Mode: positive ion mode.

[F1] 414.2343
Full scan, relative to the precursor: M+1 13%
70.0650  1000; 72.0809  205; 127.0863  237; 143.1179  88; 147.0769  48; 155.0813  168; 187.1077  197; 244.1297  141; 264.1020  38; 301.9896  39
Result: Tentatively CC(N)C(=O)NC(C(=O)NCC(=O)N1CCCC1C(=O)NC(C)C(=O)O)C(C)C or a related isomer (C18H31N5O6, [M+H]+). Class: Polypeptides. RT 7.9 min. Collision energy 50.
Chance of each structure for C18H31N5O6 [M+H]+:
  CC(N)C(=O)NC(C(=O)NCC(=O)N1CCCC1C(=O)NC(C)C(=O)O)C(C)C: 0.39
  CC(NC(=O)C1CCCN1C(=O)CNC(=O)C(C)NC(=O)C(N)C(C)C)C(=O)O (in silico): 0.03
  something else: 0.58
Fragment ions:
  70.0650 = C4H8N+
  72.0809 = C4H10N+
  127.0863 = C6H11N2O+
  143.1179 = C7H15N2O+
  147.0769 = C5H11N2O3+
  155.0813 = C7H11N2O2+
  187.1077 = C8H15N2O3+
  244.1297 = C10H18N3O4+

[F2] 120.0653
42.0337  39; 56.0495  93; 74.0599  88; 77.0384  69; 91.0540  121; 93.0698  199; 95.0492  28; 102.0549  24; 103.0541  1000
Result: The ion is C4H10NO3+. The spectrum may be mixed. RT 8.0 min. Collision energy 50.

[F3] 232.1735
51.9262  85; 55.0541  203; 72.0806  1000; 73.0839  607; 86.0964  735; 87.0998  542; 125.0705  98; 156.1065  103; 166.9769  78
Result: Tentatively ValylIsoleucine, CCC(C)C(NC(=O)C(N)C(C)C)C(=O)O or a related isomer (C11H22N2O3, [M+H]+). Class: Carboxylic acids and derivatives. The selected precursor is its M+1 isotope peak. RT 8.0 min. Collision energy 50.

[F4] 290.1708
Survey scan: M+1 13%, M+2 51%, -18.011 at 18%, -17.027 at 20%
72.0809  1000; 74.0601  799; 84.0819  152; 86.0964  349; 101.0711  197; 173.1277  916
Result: Tentatively Thr-Val-Ala, CC(NC(=O)C(NC(=O)C(N)C(C)O)C(C)C)C(=O)O or a related isomer (C12H23N3O5, [M+H]+). RT 8.0 min. Collision energy 50.
Chance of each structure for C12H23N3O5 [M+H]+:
  Thr-Val-Ala, CC(NC(=O)C(NC(=O)C(N)C(C)O)C(C)C)C(=O)O: 0.59
  something else: 0.41
Fragment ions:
  72.0809 = C4H10N+
  74.0601 = C3H8NO+
  86.0964 = C5H12N+
  101.0711 = C4H9N2O+
  173.1277 = C8H17N2O2+

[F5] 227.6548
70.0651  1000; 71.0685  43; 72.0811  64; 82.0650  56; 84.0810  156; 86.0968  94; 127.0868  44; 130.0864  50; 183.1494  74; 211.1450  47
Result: Formula: undetermined. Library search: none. RT 8.0 min. Collision energy 50.

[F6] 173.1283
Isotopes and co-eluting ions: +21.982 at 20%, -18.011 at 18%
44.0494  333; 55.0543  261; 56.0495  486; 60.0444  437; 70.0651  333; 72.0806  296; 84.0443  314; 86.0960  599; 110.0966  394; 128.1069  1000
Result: C8H17N2O2+; most likely C8H16N2O2 as [M+H]+. No structure assigned. RT 8.0 min. Collision energy 50.
Fragment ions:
  44.0494 = C2H6N+
  55.0543 = C4H7+
  56.0495 = C3H6N+
  60.0444 = C2H6NO+
  70.0651 = C4H8N+
  72.0806 = C4H10N+
  84.0443 = C4H6NO+ (C4H11NO lost)
  86.0960 = C5H12N+ (C3H5NO2 lost)
  110.0966 = C7H12N+ (CH5NO2 lost)
  128.1069 = C7H14NO+ (CH3NO lost)

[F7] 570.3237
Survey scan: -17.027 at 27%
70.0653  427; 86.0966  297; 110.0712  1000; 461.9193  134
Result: C25H44N7O8+; most likely C25H43N7O8 as [M+H]+. No structure assigned. Class: Carboxylic acids and derivatives. A better scan would help confirm this. RT 8.0 min. Collision energy 50.
Fragment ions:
  70.0653 = C4H8N+
  86.0966 = C5H12N+
  110.0712 = C5H8N3+

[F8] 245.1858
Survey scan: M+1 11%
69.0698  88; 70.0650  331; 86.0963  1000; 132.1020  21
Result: Tentatively H-Leu-Ile-OH, CCC(C)C(NC(=O)C(N)CC(C)C)C(=O)O or a related isomer (C12H24N2O3, [M+H]+). Class: Carboxylic acids and derivatives. RT 8.0 min. Collision energy 50.
Fragment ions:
  69.0698 = C5H9+
  70.0650 = C4H8N+
  86.0963 = C5H12N+

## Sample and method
Acquired on: Thermo Orbitrap Exploris 240
Run type: pooled QC
Sample: material: Bacterial cells
Data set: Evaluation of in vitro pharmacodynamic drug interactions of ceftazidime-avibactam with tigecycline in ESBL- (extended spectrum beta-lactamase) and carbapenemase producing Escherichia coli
